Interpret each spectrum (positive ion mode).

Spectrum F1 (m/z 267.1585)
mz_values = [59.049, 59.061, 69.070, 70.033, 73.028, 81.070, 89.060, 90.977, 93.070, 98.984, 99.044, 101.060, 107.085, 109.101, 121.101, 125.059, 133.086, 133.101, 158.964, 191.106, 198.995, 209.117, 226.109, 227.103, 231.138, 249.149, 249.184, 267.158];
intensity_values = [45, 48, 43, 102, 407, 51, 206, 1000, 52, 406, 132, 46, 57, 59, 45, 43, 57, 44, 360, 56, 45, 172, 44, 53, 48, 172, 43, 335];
Precursor loses H2O to 249.149. Low-mass fragments fit 133.086 C6H13O3+, 109.101 C8H13+, 107.085 C8H11+, 99.044 C5H7O2+, 93.070 C7H9+, 89.060 C4H9O2+, 81.070 C6H9+, 73.028 C3H5O2+. Possible markers: 89.060 (polyethylene glycol unit). RT = 657 s

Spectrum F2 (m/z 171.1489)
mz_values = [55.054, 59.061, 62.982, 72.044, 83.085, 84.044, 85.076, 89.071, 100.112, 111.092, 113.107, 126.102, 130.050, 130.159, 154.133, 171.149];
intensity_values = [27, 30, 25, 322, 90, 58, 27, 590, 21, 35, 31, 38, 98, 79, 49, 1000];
Likely formula C9H18N2O ([M+H]+, ion C9H19N2O+). RT = 670 s.
Structure candidates for C9H18N2O [M+H]+, most likely first: 3-Cyclohexyl-1,1-dimethylurea, CN(C)C(=O)NC1CCCCC1, p=0.14; something else, p=0.86
Annotated peaks: 171.149 C9H19N2O+ precursor; 113.107 C6H13N2+ loss of C3H6O; 111.092 C6H11N2+ loss of C3H8O; 89.071 C3H9N2O+ loss of C6H10; 85.076 C4H9N2+ loss of C5H10O; 84.044 C4H6NO+ loss of C5H13N; 83.085 C6H11+ loss of C3H8N2O; 72.044 C3H6NO+ loss of C6H13N; 59.061 C2H7N2+; 55.054 C4H7+

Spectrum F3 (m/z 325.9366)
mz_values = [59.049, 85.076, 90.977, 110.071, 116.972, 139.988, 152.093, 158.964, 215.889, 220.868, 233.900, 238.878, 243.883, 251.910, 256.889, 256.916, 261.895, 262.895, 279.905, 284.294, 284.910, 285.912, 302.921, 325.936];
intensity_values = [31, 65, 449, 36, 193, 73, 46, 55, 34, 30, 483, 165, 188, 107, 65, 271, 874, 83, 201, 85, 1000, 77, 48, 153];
Likely inorganic or metal-containing ion. RT = 663 s

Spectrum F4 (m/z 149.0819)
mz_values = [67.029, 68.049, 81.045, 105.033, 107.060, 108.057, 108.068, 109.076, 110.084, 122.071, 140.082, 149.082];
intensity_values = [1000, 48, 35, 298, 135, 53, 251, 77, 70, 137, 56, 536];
Likely formula C7H8N4 ([M+H]+, ion C7H9N4+). RT = 666 s.
Structure candidates for C7H8N4 [M+H]+, most likely first: (4,6-Dimethylpyrimidin-2-yl)cyanamide, Cc1cc(C)nc(NC#N)n1, p=0.18; (2,6-dimethylpyrimidin-4-yl)cyanamide, Cc1cc(NC#N)nc(C)n1, p=0.10; 5,7-dimethyl-[1,2,4]triazolo[1,5-a]pyrimidine, Cc1cc(C)n2ncnc2n1, p=0.06; something else, p=0.66
Annotated peaks: 149.082 C7H9N4+ precursor; 122.071 C6H8N3+ loss of HCN; 109.076 C6H9N2+ loss of CN2; 108.068 C6H8N2+•; 107.060 C6H7N2+ loss of CH2N2; 68.049 C4H6N+ loss of C3H3N3; 67.029 C3H3N2+ loss of C4H6N2

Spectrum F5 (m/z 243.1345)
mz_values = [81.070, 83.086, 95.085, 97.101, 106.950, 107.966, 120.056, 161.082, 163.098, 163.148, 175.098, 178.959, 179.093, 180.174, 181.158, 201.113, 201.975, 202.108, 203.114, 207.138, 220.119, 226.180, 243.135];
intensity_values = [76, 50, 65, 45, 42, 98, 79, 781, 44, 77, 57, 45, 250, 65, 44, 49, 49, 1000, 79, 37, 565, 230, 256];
Tentative composition C12H15N6+. Another ion of the same compound would help confirm this. RT = 670 s.
Annotated peaks: 243.135 C12H15N6+ precursor; 202.108 C10H12N5+ loss of C2H3N; 201.113 C11H13N4+ loss of CH2N2; 175.098 C9H11N4+ loss of C3H4N2; 163.098 C8H11N4+ loss of C4H4N2; 161.082 C8H9N4+ loss of C4H6N2; 120.056 C6H6N3+; 95.085 C7H11+; 83.086 C6H11+; 81.070 C6H9+

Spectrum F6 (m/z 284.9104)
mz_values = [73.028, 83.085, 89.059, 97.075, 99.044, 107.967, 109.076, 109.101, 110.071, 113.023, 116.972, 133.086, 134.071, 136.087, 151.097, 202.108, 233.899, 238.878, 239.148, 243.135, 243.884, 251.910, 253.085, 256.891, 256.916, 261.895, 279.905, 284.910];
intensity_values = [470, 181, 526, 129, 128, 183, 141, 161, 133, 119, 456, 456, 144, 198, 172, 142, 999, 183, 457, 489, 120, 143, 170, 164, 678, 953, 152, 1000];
Likely inorganic or metal-containing ion. RT = 663 s

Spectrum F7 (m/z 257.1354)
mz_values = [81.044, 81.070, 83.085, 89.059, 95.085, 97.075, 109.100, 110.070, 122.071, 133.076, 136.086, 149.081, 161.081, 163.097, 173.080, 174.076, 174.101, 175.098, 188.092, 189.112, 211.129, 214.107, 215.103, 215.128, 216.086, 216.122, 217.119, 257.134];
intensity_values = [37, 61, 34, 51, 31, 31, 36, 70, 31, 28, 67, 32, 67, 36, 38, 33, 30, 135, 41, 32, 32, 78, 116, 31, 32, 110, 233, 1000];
Precursor loses CH2O2 to 211.129. Low-mass fragments fit 163.097 C7H15O4+, 161.081 C7H13O4+, 149.081 C7H9N4+, 133.076 C8H9N2+, 97.075 C5H9N2+, 95.085 C7H11+, 89.059 C4H9O2+, 81.070 C6H9+, 81.044 C4H5N2+. Possible markers: 89.059 (polyethylene glycol unit). RT = 668 s

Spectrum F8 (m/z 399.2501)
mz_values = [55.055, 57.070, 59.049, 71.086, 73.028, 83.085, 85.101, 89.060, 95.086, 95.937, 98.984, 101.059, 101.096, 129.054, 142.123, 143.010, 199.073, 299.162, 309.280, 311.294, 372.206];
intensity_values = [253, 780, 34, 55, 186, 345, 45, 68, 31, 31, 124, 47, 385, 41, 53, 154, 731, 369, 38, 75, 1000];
Tri(butoxyethyl)phosphate, CCCCOCCOP(=O)(OCCOCCCC)OCCOCCCC; C18H39O7P, [M+H]+. No standard was run. Class: Organic phosphoric acids and derivatives. RT = 669 s.
Structure candidates for C18H39O7P [M+H]+, most likely first: Tri(butoxyethyl)phosphate, CCCCOCCOP(=O)(OCCOCCCC)OCCOCCCC, p=0.94; something else, p=0.06
Annotated peaks: 299.162 C12H28O6P+ (*OP(=O)(OCCOCCCC)OCCOCCCC); 199.073 C6H16O5P+; 143.010 C2H8O5P+; 129.054 C6H9O3+; 101.096 C6H13O+ (*CCOCCCC); 101.059 C5H9O2+; 98.984 H4O4P+; 89.060 C4H9O2+; 85.101 C6H13+; 83.085 C6H11+; 73.028 C3H5O2+; 71.086 C5H11+; 57.070 C4H9+ (*CCCC); 55.055 C4H7+

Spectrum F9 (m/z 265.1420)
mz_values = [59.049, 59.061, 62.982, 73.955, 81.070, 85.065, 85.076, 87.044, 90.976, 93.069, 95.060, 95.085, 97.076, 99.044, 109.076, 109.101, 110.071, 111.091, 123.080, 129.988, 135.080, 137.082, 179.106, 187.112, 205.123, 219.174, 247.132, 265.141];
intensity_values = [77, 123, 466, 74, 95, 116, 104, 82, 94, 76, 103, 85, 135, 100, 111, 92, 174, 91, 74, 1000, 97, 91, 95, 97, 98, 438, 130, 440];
Precursor loses H2O to 247.132. Low-mass fragments fit 137.082 C6H9N4+, 135.080 C9H11O+, 123.080 C8H11O+, 111.091 C6H11N2+, 110.071 C5H8N3+, 109.101 C8H13+, 109.076 C6H9N2+, 99.044 C5H7O2+, 97.076 C5H9N2+, 95.085 C7H11+, 95.060 C5H7N2+, 93.069 C7H9+, 87.044 C4H7O2+, 85.076 C4H9N2+, 85.065 C5H9O+, 81.070 C6H9+, 59.061 C2H7N2+, 59.049 C3H7O+. Possible markers: 110.071 (histidine immonium). RT = 666 s

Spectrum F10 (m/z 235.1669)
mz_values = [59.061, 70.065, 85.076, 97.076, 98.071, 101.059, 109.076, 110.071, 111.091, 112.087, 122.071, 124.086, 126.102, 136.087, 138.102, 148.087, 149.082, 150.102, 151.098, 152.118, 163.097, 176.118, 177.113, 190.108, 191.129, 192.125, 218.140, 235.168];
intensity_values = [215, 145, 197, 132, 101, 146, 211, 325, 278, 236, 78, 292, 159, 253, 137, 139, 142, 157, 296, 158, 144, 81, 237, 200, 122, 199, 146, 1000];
Precursor loses NH3 to 218.140, C2H7N to 190.108. Low-mass fragments fit 163.097 C8H11N4+, 152.118 C8H14N3+, 151.098 C7H11N4+, 150.102 C8H12N3+, 149.082 C7H9N4+, 148.087 C8H10N3+, 138.102 C7H12N3+, 136.087 C7H10N3+, 126.102 C6H12N3+, 124.086 C6H10N3+, 122.071 C6H8N3+, 112.087 C5H10N3+, 110.071 C5H8N3+, 101.059 C5H9O2+, 98.071 C4H8N3+, 85.076 C4H9N2+, 70.065 C4H8N+, 59.061 C2H7N2+. Possible markers: 110.071 (histidine immonium), 70.065 (proline immonium). Formula candidates: C11H19N6+ (91% of fragment height). RT = 667 s

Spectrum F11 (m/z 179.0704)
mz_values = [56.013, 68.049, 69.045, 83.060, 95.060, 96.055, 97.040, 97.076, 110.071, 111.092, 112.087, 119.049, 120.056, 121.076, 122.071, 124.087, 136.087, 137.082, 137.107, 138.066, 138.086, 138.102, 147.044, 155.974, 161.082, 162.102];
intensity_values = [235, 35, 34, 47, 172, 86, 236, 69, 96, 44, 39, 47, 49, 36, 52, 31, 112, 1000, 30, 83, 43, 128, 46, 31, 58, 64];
Tentative composition C10H11O3+. The call may need more than this one scan. Much of the strong signal is not assigned to this ion. RT = 665 s

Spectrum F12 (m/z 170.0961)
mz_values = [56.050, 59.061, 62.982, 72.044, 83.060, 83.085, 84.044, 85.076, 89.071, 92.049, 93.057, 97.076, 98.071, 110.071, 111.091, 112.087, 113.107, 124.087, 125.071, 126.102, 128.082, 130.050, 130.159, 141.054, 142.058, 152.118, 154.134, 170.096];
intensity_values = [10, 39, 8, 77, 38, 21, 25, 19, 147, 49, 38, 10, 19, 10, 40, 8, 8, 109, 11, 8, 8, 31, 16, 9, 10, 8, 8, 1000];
Tentative composition C12H12N+. RT = 664 s

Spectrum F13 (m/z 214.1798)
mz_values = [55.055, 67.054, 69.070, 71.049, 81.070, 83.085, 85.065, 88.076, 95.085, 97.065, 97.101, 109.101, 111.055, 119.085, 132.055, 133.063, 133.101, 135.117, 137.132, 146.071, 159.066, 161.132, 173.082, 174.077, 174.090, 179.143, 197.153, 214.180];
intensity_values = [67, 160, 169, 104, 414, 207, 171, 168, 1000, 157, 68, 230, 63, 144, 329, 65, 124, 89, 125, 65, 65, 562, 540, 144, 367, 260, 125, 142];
Likely formula C12H20O2 ([M+NH4]+, ion C12H24NO2+). RT = 667 s.
Annotated peaks: 214.180 C12H24NO2+ precursor; 197.153 C12H21O2+ loss of NH3; 179.143 C12H19O+ loss of H2O + NH3; 161.132 C12H17+ loss of 2 H2O + NH3; 137.132 C10H17+ loss of C2H7NO2; 135.117 C10H15+ loss of C2H9NO2; 133.101 C10H13+ loss of C2H11NO2; 119.085 C9H11+ loss of C3H13NO2; 109.101 C8H13+; 97.101 C7H13+; 97.065 C6H9O+; 95.085 C7H11+; 85.065 C5H9O+; 83.085 C6H11+; 81.070 C6H9+; 71.049 C4H7O+; 69.070 C5H9+; 67.054 C5H7+; 55.055 C4H7+

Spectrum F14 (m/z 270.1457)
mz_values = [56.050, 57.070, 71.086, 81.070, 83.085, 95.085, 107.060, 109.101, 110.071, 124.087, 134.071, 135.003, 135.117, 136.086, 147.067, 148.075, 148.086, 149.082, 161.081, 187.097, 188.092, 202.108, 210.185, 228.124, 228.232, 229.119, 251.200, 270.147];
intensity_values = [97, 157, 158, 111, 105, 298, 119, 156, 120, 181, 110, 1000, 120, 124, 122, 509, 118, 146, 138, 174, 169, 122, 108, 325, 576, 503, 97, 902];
Low-mass fragments fit 161.081 C8H9N4+, 149.082 C7H9N4+, 147.067 C7H7N4+, 136.086 C7H10N3+, 135.117 C10H15+, 134.071 C7H8N3+, 124.087 C6H10N3+, 110.071 C5H8N3+, 109.101 C8H13+, 107.060 C6H7N2+, 95.085 C7H11+, 83.085 C6H11+, 81.070 C6H9+, 71.086 C5H11+, 57.070 C4H9+, 56.050 C3H6N+. RT = 668 s

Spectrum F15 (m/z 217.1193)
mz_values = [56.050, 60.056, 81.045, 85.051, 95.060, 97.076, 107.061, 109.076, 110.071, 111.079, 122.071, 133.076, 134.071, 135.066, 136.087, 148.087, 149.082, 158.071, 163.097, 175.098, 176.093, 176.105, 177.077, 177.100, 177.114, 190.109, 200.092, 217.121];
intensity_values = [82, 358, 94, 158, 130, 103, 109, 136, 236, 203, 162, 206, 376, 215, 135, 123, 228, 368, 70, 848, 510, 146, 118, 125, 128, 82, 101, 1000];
Tentative composition C10H13N6+. RT = 664 s.
Annotated peaks: 217.121 C10H13N6+ precursor; 200.092 C10H10N5+ loss of NH3; 190.109 C9H12N5+ loss of HCN; 177.100 C8H11N5+•; 176.105 C9H12N4+•; 176.093 C8H10N5+ loss of C2H3N; 175.098 C9H11N4+ loss of CH2N2; 163.097 C8H11N4+ loss of C2H2N2; 158.071 C9H8N3+ loss of CH5N3; 149.082 C7H9N4+ loss of C3H4N2; 148.087 C8H10N3+ loss of C2H3N3; 136.087 C7H10N3+ loss of C3H3N3; 135.066 C6H7N4+ loss of C4H6N2; 134.071 C7H8N3+ loss of C3H5N3; 133.076 C8H9N2+ loss of C2H4N4; 122.071 C6H8N3+ loss of C4H5N3; 110.071 C5H8N3+; 109.076 C6H9N2+; 107.061 C6H7N2+; 97.076 C5H9N2+; 95.060 C5H7N2+; 81.045 C4H5N2+; 56.050 C3H6N+

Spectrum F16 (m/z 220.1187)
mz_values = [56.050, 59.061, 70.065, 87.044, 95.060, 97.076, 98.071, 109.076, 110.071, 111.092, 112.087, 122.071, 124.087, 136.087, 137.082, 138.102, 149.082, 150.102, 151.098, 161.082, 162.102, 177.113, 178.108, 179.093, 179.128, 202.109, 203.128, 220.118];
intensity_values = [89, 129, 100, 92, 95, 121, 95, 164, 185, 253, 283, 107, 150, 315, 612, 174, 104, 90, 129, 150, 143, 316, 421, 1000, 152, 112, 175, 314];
Tentative composition C10H14N5O+. RT = 665 s.
Annotated peaks: 220.118 C10H14N5O+ precursor; 202.109 C10H12N5+ loss of H2O; 179.093 C8H11N4O+ loss of C2H3N; 178.108 C8H12N5+ loss of C2H2O; 162.102 C9H12N3+ loss of CH2N2O; 161.082 C8H9N4+ loss of C2H5NO; 151.098 C7H11N4+ loss of C3H3NO; 150.102 C8H12N3+ loss of C2H2N2O; 149.082 C7H9N4+ loss of C3H5NO; 138.102 C7H12N3+ loss of C3H2N2O; 137.082 C6H9N4+ loss of C4H5NO; 136.087 C7H10N3+ loss of C3H4N2O; 124.087 C6H10N3+ loss of C4H4N2O; 122.071 C6H8N3+ loss of C4H6N2O; 112.087 C5H10N3+; 111.092 C6H11N2+; 110.071 C5H8N3+; 109.076 C6H9N2+; 98.071 C4H8N3+; 97.076 C5H9N2+; 95.060 C5H7N2+; 70.065 C4H8N+; 59.061 C2H7N2+; 56.050 C3H6N+

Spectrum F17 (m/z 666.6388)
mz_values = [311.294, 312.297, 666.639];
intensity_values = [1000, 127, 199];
Tentative composition C42H84NO4+. Class: Fatty Acyls. RT = 660 s.
Annotated peaks: 666.639 C42H84NO4+ precursor; 311.294 C20H39O2+

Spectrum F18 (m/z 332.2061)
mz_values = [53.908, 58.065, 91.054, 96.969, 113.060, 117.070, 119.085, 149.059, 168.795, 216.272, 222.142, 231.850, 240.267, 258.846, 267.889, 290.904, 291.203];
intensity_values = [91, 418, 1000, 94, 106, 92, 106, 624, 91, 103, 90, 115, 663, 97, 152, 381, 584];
Tentative composition C16H30NO6+. The call may need more than this one scan. RT = 669 s.
Annotated peaks: 149.059 C9H9O2+; 119.085 C9H11+; 117.070 C9H9+; 113.060 C6H9O2+; 91.054 C7H7+; 58.065 C3H8N+

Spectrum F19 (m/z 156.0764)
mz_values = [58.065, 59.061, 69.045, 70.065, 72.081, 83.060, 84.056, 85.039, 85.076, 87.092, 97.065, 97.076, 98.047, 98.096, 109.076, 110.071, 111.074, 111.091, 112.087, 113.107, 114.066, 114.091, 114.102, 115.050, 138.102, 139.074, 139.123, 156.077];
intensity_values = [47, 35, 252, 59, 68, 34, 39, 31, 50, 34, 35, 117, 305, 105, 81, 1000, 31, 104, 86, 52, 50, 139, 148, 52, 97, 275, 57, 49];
[M+H]+ of C6H9N3O2, probably histidine, NC(Cc1c[nH]cn1)C(=O)O. RT = 672 s.
Structure candidates for C6H9N3O2 [M+H]+, most likely first: histidine, NC(Cc1c[nH]cn1)C(=O)O, p=0.76; something else, p=0.24
Annotated peaks: 156.077 C6H10N3O2+ precursor; 139.074 C6H9N3O+•; 115.050 C4H7N2O2+ loss of C2H3N; 114.066 C4H8N3O+ loss of C2H2O; 112.087 C5H10N3+ loss of CO2; 110.071 C5H8N3+ histidine immonium; 97.076 C5H9N2+ loss of CHNO2; 85.076 C4H9N2+ loss of C2HNO2; 72.081 C4H10N+ loss of C2N2O2; 70.065 C4H8N+ loss of C2H2N2O2; 69.045 C3H5N2+ loss of C3H5NO2; 58.065 C3H8N+ loss of C3H2N2O2

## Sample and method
Source given for the study: built environment
Instrument: Q Exactive
Surface location: door_handle_labOrOffice
Material: metal surface swab
Method: C18 positive ESI Q Exactive Plus
Setting: teaching building
Extract: 50% ethanol
Project: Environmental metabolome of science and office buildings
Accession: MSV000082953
